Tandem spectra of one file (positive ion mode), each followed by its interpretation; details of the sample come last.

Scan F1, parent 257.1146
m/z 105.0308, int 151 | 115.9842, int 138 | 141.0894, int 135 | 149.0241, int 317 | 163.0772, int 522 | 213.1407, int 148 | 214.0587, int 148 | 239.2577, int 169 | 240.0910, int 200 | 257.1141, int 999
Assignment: Ion formula probably C11H17N2O5+. A better scan would help confirm this. Elutes at 64 s.

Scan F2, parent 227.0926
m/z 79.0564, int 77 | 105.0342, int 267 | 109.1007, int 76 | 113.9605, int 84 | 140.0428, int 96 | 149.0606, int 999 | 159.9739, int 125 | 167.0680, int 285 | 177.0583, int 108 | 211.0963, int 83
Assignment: Ion formula probably C11H15O5+. Elutes at 48 s.
Peak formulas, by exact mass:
105.0342 C7H5O+ loss of C4H10O4
109.1007 C8H13+ loss of C3H2O5
149.0606 C9H9O2+ loss of C2H6O3

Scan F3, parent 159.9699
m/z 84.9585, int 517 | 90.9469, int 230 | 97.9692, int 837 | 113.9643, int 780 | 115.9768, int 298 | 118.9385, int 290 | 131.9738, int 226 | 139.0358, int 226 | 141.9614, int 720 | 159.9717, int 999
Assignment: Likely inorganic or metal-containing ion. Elutes at 42 s.

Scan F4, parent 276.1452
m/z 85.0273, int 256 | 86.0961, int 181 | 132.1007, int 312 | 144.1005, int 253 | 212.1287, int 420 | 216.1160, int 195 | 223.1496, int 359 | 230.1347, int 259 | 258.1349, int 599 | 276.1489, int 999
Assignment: Neutral losses: H2O to 258.1349, CH2O2 + H2O to 212.1287. Small ions: 86.0961 C5H12N+. No formula scored well. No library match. Elutes at 39 s.

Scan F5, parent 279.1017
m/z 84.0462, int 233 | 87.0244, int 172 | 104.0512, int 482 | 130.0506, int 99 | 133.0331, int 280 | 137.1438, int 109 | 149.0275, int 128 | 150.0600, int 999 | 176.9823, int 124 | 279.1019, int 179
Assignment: The ion is C10H19N2O5S+. Some main peaks are unassigned, so the spectrum may be mixed. Elutes at 56 s.

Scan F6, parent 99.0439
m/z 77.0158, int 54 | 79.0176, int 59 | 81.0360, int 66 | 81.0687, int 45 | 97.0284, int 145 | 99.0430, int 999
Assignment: Ion formula probably C5H7O2+. Elutes at 51 s.

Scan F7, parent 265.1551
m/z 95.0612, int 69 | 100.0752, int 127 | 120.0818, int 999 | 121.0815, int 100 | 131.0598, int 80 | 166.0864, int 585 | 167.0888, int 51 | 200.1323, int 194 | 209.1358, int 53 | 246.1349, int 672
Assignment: Ion formula probably C14H21N2O3+. Class: Carboxylic acids and derivatives. Elutes at 65 s.
Ranked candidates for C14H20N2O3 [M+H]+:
2-(5-aminopentanoylamino)-3-phenylpropanoic acid, NCCCCC(=O)NC(Cc1ccccc1)C(=O)O (0.20)
other (0.80)
Peak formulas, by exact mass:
95.0612 C5H7N2+ loss of C9H14O3
100.0752 C5H10NO+ loss of C9H11NO2
120.0818 C8H10N+ loss of C6H11NO3
131.0598 C8H7N2+ loss of C6H14O3
166.0864 C9H12NO2+ loss of C5H9NO
200.1323 C13H16N2+•

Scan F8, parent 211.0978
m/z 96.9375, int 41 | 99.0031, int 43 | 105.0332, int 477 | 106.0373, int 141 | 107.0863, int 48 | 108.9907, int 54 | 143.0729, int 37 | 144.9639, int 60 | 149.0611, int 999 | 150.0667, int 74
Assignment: C11H15O4+; most likely C11H14O4 as [M+H]+. No structure assigned. A better scan would help confirm this. Elutes at 48 s.
Ranked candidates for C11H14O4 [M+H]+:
2-(2-Hydroxyethoxy)ethyl benzoate, O=C(OCCOCCO)c1ccccc1 (0.37)
2-(methoxymethoxy)ethyl benzoate, COCOCCOC(=O)c1ccccc1 (0.22)
other (0.41)
Peak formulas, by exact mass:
105.0332 C7H5O+ loss of C4H10O3
107.0863 C8H11+ loss of C3H4O4
149.0611 C9H9O2+ loss of C2H6O2

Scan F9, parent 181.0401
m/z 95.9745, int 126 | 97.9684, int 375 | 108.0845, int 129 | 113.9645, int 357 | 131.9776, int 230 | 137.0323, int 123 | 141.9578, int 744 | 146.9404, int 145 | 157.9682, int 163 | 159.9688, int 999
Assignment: Likely inorganic or metal-containing ion. Elutes at 49 s.

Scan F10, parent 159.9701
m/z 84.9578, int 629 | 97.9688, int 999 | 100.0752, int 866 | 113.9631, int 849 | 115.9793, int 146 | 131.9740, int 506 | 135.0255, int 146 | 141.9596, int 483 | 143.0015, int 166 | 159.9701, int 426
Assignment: Likely inorganic or metal-containing ion. Elutes at 73 s.

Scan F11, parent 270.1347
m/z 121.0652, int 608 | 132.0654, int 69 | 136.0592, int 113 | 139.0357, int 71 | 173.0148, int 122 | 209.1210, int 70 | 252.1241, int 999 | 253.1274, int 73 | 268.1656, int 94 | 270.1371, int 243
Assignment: Ion formula probably C13H20NO5+. Elutes at 53 s.
Peak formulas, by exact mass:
121.0652 C8H9O+ loss of C5H11NO4
132.0654 C5H10NO3+ loss of C8H10O2
252.1241 C13H18NO4+ loss of H2O
270.1371 C13H20NO5+ (precursor)

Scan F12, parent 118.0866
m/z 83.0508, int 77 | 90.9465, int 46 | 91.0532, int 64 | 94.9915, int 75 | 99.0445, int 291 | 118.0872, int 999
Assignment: The ion is C5H12NO2+. Elutes at 55 s.

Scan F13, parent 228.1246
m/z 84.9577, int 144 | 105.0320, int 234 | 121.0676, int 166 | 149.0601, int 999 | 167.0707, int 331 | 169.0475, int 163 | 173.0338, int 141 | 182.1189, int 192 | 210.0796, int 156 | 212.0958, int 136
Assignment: The ion is C11H18NO4+. A better scan would help confirm this. Some main peaks are unassigned, so the spectrum may be mixed. Elutes at 49 s.

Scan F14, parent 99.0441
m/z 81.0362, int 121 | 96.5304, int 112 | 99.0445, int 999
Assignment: The ion is C5H7O2+. A better scan would help confirm this. Elutes at 54 s.

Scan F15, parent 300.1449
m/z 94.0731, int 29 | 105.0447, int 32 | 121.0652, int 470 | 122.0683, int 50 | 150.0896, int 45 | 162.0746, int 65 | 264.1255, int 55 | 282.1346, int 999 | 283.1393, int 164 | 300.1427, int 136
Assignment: Ion formula probably C14H22NO6+. A better scan would help confirm this. Elutes at 39 s.
Peak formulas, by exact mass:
121.0652 C8H9O+ loss of C6H13NO5
282.1346 C14H20NO5+ loss of H2O
300.1427 C14H22NO6+ (precursor)

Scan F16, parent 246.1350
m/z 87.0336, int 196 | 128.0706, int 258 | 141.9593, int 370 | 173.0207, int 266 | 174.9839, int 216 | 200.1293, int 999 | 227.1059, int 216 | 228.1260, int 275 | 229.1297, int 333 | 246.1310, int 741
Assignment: Neutral losses: CH2O2 to 200.1293. Small ions: 128.0706 C6H10NO2+. No formula scored well. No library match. Elutes at 44 s.

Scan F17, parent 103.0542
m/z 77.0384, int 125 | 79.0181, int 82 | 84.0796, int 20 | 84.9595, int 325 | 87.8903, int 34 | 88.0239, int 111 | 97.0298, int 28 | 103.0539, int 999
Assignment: The ion is C8H7+. Possibly formed in the source. Elutes at 61 s.

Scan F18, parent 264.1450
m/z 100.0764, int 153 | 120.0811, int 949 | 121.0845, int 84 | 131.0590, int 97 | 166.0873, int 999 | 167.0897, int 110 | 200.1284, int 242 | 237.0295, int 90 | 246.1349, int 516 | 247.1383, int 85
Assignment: C11H22NO6+; most likely C11H21NO6 as [M+H]+. No structure assigned. Class: Carboxylic acids and derivatives. Elutes at 65 s.
Peak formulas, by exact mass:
100.0764 C5H10NO+ loss of C6H12O5
120.0811 C8H10N+ loss of C3H12O6
166.0873 C9H12NO2+ loss of C2H10O4
200.1284 C10H18NO3+ loss of CH2O2 + H2O
246.1349 C11H20NO5+ loss of H2O

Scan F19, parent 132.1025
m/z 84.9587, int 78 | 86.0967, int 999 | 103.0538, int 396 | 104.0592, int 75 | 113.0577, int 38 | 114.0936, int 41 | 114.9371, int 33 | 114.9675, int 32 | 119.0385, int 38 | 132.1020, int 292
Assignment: Tentatively Leucine, CC(C)CC(N)C(=O)O or a related isomer (C6H13NO2, [M+H]+). Class: Carboxylic acids and derivatives. A better scan would help confirm this. Elutes at 62 s.
Ranked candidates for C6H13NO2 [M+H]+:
Leucine, CC(C)CC(N)C(=O)O (0.54)
other (0.46)
Peak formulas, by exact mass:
86.0967 C5H12N+ loss of CH2O2
132.1020 C6H14NO2+ (precursor)

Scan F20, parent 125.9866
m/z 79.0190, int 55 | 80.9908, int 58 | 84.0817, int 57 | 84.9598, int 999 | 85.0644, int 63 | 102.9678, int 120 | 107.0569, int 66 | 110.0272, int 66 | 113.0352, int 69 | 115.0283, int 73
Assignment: Reads as magnesium adduct ion (MgC3H4NOS+). Elutes at 49 s.

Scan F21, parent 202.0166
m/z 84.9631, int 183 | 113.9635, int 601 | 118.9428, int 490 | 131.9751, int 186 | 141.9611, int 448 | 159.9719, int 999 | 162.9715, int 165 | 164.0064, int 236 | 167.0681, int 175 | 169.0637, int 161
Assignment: No formula scored well. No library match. Elutes at 48 s.

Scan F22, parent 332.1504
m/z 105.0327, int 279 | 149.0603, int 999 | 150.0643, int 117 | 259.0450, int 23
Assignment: C18H18O5, seen as [M+NH4]+; assigned to Diethylene glycol dibenzoate, O=C(OCCOCCOC(=O)c1ccccc1)c1ccccc1. Class: Benzene and substituted derivatives. A better scan would help confirm this. Elutes at 42 s.
Ranked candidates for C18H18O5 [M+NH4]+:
Diethylene glycol dibenzoate, O=C(OCCOCCOC(=O)c1ccccc1)c1ccccc1 (0.91)
other (0.09)
Peak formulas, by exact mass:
149.0603 C9H9O2+ (piece *CCOC(=O)c1ccccc1)

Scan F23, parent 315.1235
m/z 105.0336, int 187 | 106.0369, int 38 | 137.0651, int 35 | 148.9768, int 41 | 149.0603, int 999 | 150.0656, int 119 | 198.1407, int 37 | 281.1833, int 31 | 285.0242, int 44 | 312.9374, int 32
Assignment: Tentatively Diethylene glycol dibenzoate, O=C(OCCOCCOC(=O)c1ccccc1)c1ccccc1 or a related isomer (C18H18O5, [M+H]+). A better scan would help confirm this. Elutes at 44 s.
Ranked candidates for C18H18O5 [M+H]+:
Diethylene glycol dibenzoate, O=C(OCCOCCOC(=O)c1ccccc1)c1ccccc1 (0.42)
other (0.58)
Peak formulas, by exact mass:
105.0336 C7H5O+
149.0603 C9H9O2+ loss of C9H10O3

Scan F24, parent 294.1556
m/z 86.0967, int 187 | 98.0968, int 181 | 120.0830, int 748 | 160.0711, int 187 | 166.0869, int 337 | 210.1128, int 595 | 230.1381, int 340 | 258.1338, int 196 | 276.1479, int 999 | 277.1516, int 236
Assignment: Ion formula probably C12H24NO7+. Elutes at 64 s.

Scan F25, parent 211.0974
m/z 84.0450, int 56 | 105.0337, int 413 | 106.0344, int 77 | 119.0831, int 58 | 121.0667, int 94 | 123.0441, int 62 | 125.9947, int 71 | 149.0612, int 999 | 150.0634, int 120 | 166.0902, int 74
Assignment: The ion is C11H15O4+. A better scan would help confirm this. Some main peaks are unassigned, so the spectrum may be mixed. Elutes at 71 s.

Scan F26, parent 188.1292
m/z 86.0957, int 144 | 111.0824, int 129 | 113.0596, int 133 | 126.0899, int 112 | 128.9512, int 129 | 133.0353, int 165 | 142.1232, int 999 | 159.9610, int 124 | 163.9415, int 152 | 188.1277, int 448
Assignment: Ion formula probably C9H18NO3+. Elutes at 54 s.
Peak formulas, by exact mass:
86.0957 C5H12N+ loss of C4H6O3
113.0596 C6H9O2+ loss of C3H9NO
142.1232 C8H16NO+ loss of CH2O2
188.1277 C9H18NO3+ (precursor)

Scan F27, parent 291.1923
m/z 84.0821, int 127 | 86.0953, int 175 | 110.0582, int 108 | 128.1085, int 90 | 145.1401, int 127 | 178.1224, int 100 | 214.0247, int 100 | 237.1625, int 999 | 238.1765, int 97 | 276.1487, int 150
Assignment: The ion is C13H27N2O5+. A better scan would help confirm this. Elutes at 68 s.

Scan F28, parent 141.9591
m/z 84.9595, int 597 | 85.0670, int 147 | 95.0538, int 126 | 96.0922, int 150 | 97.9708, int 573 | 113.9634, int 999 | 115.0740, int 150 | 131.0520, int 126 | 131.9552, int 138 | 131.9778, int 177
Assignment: Likely inorganic or metal-containing ion. Elutes at 46 s.

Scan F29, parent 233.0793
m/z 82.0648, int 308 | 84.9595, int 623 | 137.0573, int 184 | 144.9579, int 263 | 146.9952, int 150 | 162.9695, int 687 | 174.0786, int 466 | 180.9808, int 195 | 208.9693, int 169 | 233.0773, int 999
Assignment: Small ions: 82.0648 C5H8N+. No formula scored well. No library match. Elutes at 43 s.

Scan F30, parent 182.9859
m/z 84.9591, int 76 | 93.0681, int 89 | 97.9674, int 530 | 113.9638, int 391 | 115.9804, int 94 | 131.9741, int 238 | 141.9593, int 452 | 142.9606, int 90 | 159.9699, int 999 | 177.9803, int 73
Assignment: Likely inorganic or metal-containing ion. Elutes at 51 s.

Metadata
Organism: Homo sapiens
Mass spectrometer: maXis
Preparation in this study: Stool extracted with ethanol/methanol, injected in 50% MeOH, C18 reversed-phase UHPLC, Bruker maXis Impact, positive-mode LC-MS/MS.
Sample: material: stool; recent antibiotic use: Never; extract: ethanol extraction; clinical group: rotavirus vaccine responder
Title: CMI - UVA Fecal Metabolomics 10.11.2018
Keywords: CMI, GNPS, Fecal, Metabolomics
